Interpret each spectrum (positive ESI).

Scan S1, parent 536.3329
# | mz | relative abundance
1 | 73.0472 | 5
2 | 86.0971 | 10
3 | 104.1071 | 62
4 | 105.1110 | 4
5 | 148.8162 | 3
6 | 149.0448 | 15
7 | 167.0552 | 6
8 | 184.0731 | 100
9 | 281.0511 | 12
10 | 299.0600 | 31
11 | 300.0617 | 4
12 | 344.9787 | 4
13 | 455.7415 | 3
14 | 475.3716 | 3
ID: By mass alone: 104.1071 C5H14NO+, 86.0971 C5H12N+. It comes off at 508 s.

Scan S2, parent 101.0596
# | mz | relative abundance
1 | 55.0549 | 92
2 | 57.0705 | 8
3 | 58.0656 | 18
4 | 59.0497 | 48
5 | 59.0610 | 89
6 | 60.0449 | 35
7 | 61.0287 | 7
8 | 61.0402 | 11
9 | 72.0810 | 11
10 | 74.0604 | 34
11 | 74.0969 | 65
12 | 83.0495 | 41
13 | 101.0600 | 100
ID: Likely 5-valerolactone, O=C1CCCCO1 or a close isomer (C5H8O2, [M+H]+). It comes off at 507 s.

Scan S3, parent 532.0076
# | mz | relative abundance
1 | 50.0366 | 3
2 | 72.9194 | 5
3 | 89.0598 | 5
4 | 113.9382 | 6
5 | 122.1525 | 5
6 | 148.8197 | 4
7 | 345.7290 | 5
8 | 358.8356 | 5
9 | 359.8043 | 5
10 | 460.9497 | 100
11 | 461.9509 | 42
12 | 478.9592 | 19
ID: Reads as inorganic or metal-containing ion. (p = 0.80). It comes off at 508 s.

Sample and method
Organisms in the study include: Bacteria, Fungi
Acquired on: Q Exactive Plus
Sample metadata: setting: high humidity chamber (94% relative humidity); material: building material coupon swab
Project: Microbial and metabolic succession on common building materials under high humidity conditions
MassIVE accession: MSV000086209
